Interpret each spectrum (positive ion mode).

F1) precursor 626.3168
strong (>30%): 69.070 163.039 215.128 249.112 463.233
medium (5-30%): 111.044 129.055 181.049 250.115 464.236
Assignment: Small ions: 69.070 C5H9+. Observed at 35.9 min.

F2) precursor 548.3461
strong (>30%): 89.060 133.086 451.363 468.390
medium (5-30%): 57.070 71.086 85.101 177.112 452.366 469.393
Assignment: Tentatively CCCCCCCCCCCCOCCOCCOCCOCCOCCOCCOS(=O)(=O)O or a related isomer (C24H50O10S, [M+NH4]+). Class: Organic sulfuric acids and derivatives. Confidence 0.64. Observed at 35.9 min.
Annotated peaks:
- 451.363: C24H51O7+ (loss of H3NO3S)
- 177.112: C8H17O4+
- 133.086: C6H13O3+
- 89.060: C4H9O2+
- 85.101: C6H13+
- 71.086: C5H11+
- 57.070: C4H9+
Ranked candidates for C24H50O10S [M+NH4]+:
- CCCCCCCCCCCCOCCOCCOCCOCCOCCOCCOS(=O)(=O)O: 64%
- not listed: 36%

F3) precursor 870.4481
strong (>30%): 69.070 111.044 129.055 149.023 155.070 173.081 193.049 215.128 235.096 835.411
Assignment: Ion formula probably C43H68NO17+. Confidence 0.54. Observed at 36.1 min.
Annotated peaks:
- 835.411: C43H63O16+ (loss of H2O + NH3)
- 235.096: C13H15O4+
- 215.128: C11H19O4+
- 193.049: C10H9O4+
- 173.081: C8H13O4+
- 155.070: C8H11O3+
- 149.023: C8H5O3+
- 129.055: C6H9O3+
- 111.044: C6H7O2+
- 69.070: C5H9+
Ranked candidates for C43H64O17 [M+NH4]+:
- Bryostatin 6, CCCC(=O)OC1CC2CC(O)CC(=O)OC(C(C)O)CC3CC(=CC(=O)OC)C(OC(C)=O)C(O)(O3)C(C)(C)C=CC3CC(=CC(=O)OC)CC(CC(O)(O2)C1(C)C)O3: 9%
- COC(=O)C=C1CC2C=CC(C)(C)C3(O)OC(CC(=CC(=O)OC)C3OC=O)CC(C(C)O)OC(=O)CC(O)CC3CC(OC(=O)C(C)(C)C)C(C)(C)C(O)(CC(C1)O2)O3: 8%
- bryostatin 9, CCCC(=O)OC1C(=CC(=O)OC)CC2CC(C(C)O)OC(=O)CC(O)CC3CC(OC(C)=O)C(C)(C)C(O)(CC4CC(=CC(=O)OC)CC(C=CC(C)(C)C1(O)O2)O4)O3: 5%
- not listed: 78%

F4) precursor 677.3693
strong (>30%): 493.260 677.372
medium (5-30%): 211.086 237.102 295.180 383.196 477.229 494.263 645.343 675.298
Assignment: Precursor loses CH4O to 645.343. Observed at 36.0 min.

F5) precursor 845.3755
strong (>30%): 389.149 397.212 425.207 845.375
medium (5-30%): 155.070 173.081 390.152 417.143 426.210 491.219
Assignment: Likely CCC1=CN(C=O)CCc2c([nH]c3ccccc23)C(C(=O)OC)(c2cc3c(cc2OC)N(C)C2C(O)(C(=O)OC)C(OC(C)=O)C4(CC)C=CCN5CCC32C54)CC(=O)C1 (C46H54N4O10, [M+Na]+). Confidence 0.71. Observed at 36.0 min.
Annotated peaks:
- 845.375: precursor
- 155.070: C8H11O3+
Ranked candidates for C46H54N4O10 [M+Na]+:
- CCC1=CN(C=O)CCc2c([nH]c3ccccc23)C(C(=O)OC)(c2cc3c(cc2OC)N(C)C2C(O)(C(=O)OC)C(OC(C)=O)C4(CC)C=CCN5CCC32C54)CC(=O)C1: 71%
- not listed: 29%

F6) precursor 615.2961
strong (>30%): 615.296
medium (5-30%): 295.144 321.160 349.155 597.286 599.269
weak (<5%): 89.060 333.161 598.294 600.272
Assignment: Ion formula probably C38H39N4O4+. Confidence 0.67. Observed at 36.0 min.
Annotated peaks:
- 615.296: precursor
- 600.272: C37H36N4O4+•
- 599.269: C37H35N4O4+ (loss of CH4)
- 598.294: C38H38N4O3+•
- 597.286: C38H37N4O3+ (loss of H2O)
- 349.155: C21H21N2O3+
- 333.161: C21H21N2O2+
- 321.160: C20H21N2O2+
- 295.144: C18H19N2O2+

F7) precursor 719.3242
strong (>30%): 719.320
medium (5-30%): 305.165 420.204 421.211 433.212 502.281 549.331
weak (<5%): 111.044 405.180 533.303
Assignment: Unknown. Observed at 35.9 min.

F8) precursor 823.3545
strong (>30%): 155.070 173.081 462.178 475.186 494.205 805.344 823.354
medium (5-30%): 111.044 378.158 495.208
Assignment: Precursor loses H2O to 805.344. Observed at 36.1 min.

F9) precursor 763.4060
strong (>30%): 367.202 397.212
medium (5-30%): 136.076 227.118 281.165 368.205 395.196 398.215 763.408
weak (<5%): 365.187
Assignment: Ion formula probably C45H55N4O7+. Confidence 0.72. Observed at 35.9 min.
Annotated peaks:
- 763.408: precursor
- 397.212: C23H29N2O4+
- 395.196: C23H27N2O4+
- 367.202: C22H27N2O3+
- 365.187: C22H25N2O3+
- 281.165: C18H21N2O+
- 227.118: C14H15N2O+
- 136.076: C8H10NO+

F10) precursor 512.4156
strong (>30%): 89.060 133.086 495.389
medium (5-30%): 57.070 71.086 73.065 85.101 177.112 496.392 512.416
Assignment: Tentatively Dodecylheptaglycol, CCCCCCCCCCCCOCCOCCOCCOCCOCCOCCOCCO or a related isomer (C26H54O8, [M+NH4]+). Class: Organooxygen compounds. Confidence 0.53. Observed at 36.0 min.
Annotated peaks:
- 512.416: precursor
- 495.389: C26H55O8+ (loss of NH3)
- 177.112: C8H17O4+
- 133.086: C6H13O3+
- 89.060: C4H9O2+
- 85.101: C6H13+
- 73.065: C4H9O+
- 71.086: C5H11+
- 57.070: C4H9+
Ranked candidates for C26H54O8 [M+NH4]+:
- Dodecylheptaglycol, CCCCCCCCCCCCOCCOCCOCCOCCOCCOCCOCCO: 49%
- not listed: 51%

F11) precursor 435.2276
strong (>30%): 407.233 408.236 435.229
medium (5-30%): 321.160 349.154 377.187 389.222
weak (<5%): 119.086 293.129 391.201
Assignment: Ion formula probably C26H31N2O4+. Confidence 0.54. Observed at 35.9 min.
Annotated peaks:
- 435.229: precursor
- 407.233: C25H31N2O3+ (loss of CO)
- 391.201: C24H27N2O3+ (loss of C2H4O)
- 389.222: C25H29N2O2+ (loss of CH2O2)
- 377.187: C23H25N2O3+ (loss of C3H6O)
- 349.154: C21H21N2O3+ (loss of C5H10O)
- 321.160: C20H21N2O2+ (loss of C6H10O2)

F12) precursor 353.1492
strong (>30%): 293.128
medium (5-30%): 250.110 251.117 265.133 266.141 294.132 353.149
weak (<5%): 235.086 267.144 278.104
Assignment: Ion formula probably C20H21N2O4+. Confidence 0.76. Observed at 35.9 min.
Annotated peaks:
- 353.149: precursor
- 293.128: C18H17N2O2+ (loss of C2H4O2)
- 266.141: C17H18N2O+•
- 265.133: C17H17N2O+ (loss of C3H4O3)
- 251.117: C16H15N2O+ (loss of C4H6O3)

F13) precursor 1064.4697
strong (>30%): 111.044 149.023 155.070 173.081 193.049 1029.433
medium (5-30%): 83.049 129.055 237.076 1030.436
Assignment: Precursor loses H2O + NH3 to 1029.433. Small ions: 83.049 C5H7O+. Observed at 36.1 min.

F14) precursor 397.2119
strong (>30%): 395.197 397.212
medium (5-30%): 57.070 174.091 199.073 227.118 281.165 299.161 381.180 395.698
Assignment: C23H29N2O4+; most likely C23H28N2O4 as [M+H]+. No structure assigned. Observed at 36.1 min.

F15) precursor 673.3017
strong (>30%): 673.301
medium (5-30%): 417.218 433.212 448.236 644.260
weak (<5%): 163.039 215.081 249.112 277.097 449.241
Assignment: Unknown. Observed at 36.0 min.

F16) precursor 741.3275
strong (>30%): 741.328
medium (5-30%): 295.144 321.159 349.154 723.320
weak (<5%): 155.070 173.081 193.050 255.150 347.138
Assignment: Precursor loses H2O to 723.320. Observed at 35.9 min.

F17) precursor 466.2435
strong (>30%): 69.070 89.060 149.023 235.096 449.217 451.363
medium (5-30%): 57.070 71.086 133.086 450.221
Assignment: Ion formula probably C24H36NO8+. Confidence 0.79. Observed at 36.0 min.
Annotated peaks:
- 449.217: C24H33O8+ (loss of NH3)
- 235.096: C13H15O4+
- 149.023: C8H5O3+
- 133.086: C6H13O3+
- 89.060: C4H9O2+
- 71.086: C5H11+
- 69.070: C5H9+
- 57.070: C4H9+

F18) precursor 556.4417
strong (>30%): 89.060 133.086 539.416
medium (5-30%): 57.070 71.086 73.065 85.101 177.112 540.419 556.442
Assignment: Tentatively Octaethylene glycol monododecyl ether, CCCCCCCCCCCCOCCOCCOCCOCCOCCOCCOCCOCCO or a related isomer (C28H58O9, [M+NH4]+). Confidence 0.52. Observed at 36.0 min.
Annotated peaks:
- 556.442: precursor
- 539.416: C28H59O9+ (loss of NH3)
- 177.112: C8H17O4+
- 133.086: C6H13O3+
- 89.060: C4H9O2+
- 85.101: C6H13+
- 73.065: C4H9O+
- 71.086: C5H11+
- 57.070: C4H9+
Ranked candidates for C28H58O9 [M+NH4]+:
- Octaethylene glycol monododecyl ether, CCCCCCCCCCCCOCCOCCOCCOCCOCCOCCOCCOCCO: 34%
- not listed: 66%

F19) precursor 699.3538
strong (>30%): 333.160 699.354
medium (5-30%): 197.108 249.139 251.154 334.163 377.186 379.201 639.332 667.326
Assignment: C43H47N4O5+; most likely C43H46N4O5 as [M+H]+. No structure assigned. Confidence 0.79. Observed at 36.1 min.
Annotated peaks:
- 699.354: precursor
- 667.326: C42H43N4O4+ (loss of CH4O)
- 639.332: C41H43N4O3+ (loss of C2H4O2)
- 379.201: C23H27N2O3+
- 377.186: C23H25N2O3+
- 333.160: C21H21N2O2+
- 251.154: C17H19N2+
- 249.139: C17H17N2+
- 197.108: C13H13N2+
Ranked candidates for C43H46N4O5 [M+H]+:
- CCC12C=CCN3CCC4(C(=C(C(=O)OC)C1)Nc1cc(OC)c(Cc5ccc6c(c5)C57CCN8CC=CC9(CC5(C(=O)N6)C(=O)C9C)C87)cc14)C32: 13%
- not listed: 87%

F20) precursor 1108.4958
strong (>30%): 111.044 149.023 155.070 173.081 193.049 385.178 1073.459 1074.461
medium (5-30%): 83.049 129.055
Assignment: Precursor loses H2O + NH3 to 1073.459. Small ions: 83.049 C5H7O+. Observed at 36.1 min.

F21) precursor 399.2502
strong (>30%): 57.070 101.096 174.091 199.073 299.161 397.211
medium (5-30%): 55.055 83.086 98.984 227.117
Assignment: Ion formula C18H40O7P+; adduct and structure open. Class: Organic phosphoric acids and derivatives. Confidence 0.90. Observed at 36.1 min.
Annotated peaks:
- 299.161: C12H28O6P+ (loss of C6H12O)
- 199.073: C6H16O5P+
- 101.096: C6H13O+
- 98.984: H4O4P+
- 83.086: C6H11+
- 57.070: C4H9+
- 55.055: C4H7+

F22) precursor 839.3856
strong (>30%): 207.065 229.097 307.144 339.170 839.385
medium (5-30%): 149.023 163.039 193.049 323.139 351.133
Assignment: C46H55N4O11+; most likely C46H54N4O11 as [M+H]+. No structure assigned. Confidence 0.86. Observed at 36.1 min.
Annotated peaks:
- 839.385: precursor
- 351.133: C20H19N2O4+
- 339.170: C20H23N2O3+
- 323.139: C19H19N2O3+
- 307.144: C19H19N2O2+
- 229.097: C13H13N2O2+
- 207.065: C11H11O4+
- 193.049: C10H9O4+
- 163.039: C9H7O3+
- 149.023: C8H5O3+

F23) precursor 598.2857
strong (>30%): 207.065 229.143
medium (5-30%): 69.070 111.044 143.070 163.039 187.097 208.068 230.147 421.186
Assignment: Ion formula probably C29H44NO12+. Confidence 0.54. Observed at 35.9 min.
Annotated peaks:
- 421.186: C22H29O8+ (loss of C7H15NO4)
- 229.143: C12H21O4+
- 207.065: C11H11O4+
- 187.097: C9H15O4+
- 163.039: C9H7O3+
- 143.070: C7H11O3+
- 111.044: C6H7O2+
- 69.070: C5H9+

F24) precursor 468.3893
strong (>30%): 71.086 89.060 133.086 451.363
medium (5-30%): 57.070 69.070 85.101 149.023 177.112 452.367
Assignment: Tentatively Hexaethylene glycol monododecyl ether, CCCCCCCCCCCCOCCOCCOCCOCCOCCOCCO or a related isomer (C24H50O7, [M+NH4]+). Confidence 0.52. Observed at 36.0 min.
Annotated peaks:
- 451.363: C24H51O7+ (loss of NH3)
- 85.101: C6H13+
- 71.086: C5H11+
- 69.070: C5H9+
- 57.070: C4H9+
Ranked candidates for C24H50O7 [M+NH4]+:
- Hexaethylene glycol monododecyl ether, CCCCCCCCCCCCOCCOCCOCCOCCOCCOCCO: 33%
- not listed: 67%

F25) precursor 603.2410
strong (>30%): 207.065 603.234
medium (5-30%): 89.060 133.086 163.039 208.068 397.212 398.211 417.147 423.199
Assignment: Ranked ion formulas (unconfirmed): C26H39N2O14+ 0.08. Small ions: 89.060 C4H9O2+. Often a marker: 89.060 (polyethylene glycol unit); isomers are possible. Observed at 35.9 min.

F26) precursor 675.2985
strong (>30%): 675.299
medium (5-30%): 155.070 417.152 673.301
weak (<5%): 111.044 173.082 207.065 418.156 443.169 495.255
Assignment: No annotation. Observed at 35.9 min.

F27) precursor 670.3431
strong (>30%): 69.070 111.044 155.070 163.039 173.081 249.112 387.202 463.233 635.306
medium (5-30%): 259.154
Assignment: Ranked ion formulas (unconfirmed): C33H52NO13+ 0.41. Precursor loses H2O + NH3 to 635.306. Small ions: 69.070 C5H9+. Observed at 36.0 min.

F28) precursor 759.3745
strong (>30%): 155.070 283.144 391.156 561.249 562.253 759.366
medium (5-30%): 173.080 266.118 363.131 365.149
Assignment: Unknown. Observed at 36.0 min.

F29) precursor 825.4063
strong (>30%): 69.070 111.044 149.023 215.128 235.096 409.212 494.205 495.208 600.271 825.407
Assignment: Small ions: 69.070 C5H9+. Observed at 36.1 min.

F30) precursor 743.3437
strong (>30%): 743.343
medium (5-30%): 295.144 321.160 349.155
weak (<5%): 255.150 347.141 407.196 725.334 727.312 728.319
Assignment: Ranked ion formulas (unconfirmed): C31H55N2O18+ 0.26. Precursor loses H2O to 725.334. Observed at 36.1 min.

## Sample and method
Source: Mitragyna speciosa
Acquired on: Q Exactive Plus
Run details: material: leaf; strain: red vein; method: positive mode, Q Exactive Plus
Data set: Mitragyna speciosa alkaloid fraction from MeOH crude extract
Tags: Natural Product
